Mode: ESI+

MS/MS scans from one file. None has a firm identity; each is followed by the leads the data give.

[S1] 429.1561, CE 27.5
mz: 91.082 i: 35
mz: 91.088 i: 40
mz: 93.071 i: 45 id: C7H9+
mz: 115.115 i: 37
mz: 145.101 i: 39
mz: 149.024 i: 42 id: C8H5O3+
mz: 214.006 i: 44
mz: 259.061 i: 60
mz: 277.073 i: 57 id: C15H9N4O2+
mz: 291.088 i: 230 id: C16H11N4O2+
mz: 315.193 i: 51
mz: 318.072 i: 46
mz: 327.124 i: 151 id: C20H15N4O+
mz: 331.085 i: 45
mz: 345.137 i: 91
mz: 347.153 i: 47
mz: 347.220 i: 125
mz: 349.169 i: 53
mz: 369.135 i: 354 id: C22H17N4O2+ (loss of C2H4O2)
mz: 387.146 i: 77 id: C22H19N4O3+ (loss of C2H2O)
mz: 410.159 i: 52
mz: 411.145 i: 999 id: C24H19N4O3+ (loss of H2O)
mz: 429.154 i: 78 id: C24H21N4O4+ (precursor)
What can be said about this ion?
Best ion formula, uncertain: C24H21N4O4+. Estimated probability 0.78.

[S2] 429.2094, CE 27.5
mz: 69.034 i: 12 id: C4H5O+
mz: 85.029 i: 12 id: C4H5O2+
mz: 87.045 i: 8 id: C4H7O2+
mz: 97.029 i: 8 id: C5H5O2+
mz: 99.081 i: 18 id: C6H11O+
mz: 100.084 i: 5
mz: 115.039 i: 7 id: C5H7O3+
mz: 117.092 i: 10 id: C6H13O2+
mz: 133.050 i: 10 id: C5H9O4+
mz: 203.052 i: 17 id: C6H12NaO6+
mz: 249.074 i: 8
mz: 249.146 i: 5 id: C13H22NaO3+
mz: 359.032 i: 5
mz: 371.167 i: 11
mz: 411.200 i: 21 id: C19H32NaO8+ (loss of H2O)
mz: 429.210 i: 999 id: C19H34NaO9+ (precursor)
Identity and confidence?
Best ion formula, uncertain: C19H34NaO9+. Estimated probability 0.81.

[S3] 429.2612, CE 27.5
mz: 153.052 i: 999 id: C6H10NaO3+
mz: 299.198 i: 223 id: C18H28NaO2+
Annotation?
Likely formula C24H38O5 ([M+Na]+, ion C24H38NaO5+). Estimated probability 0.80.
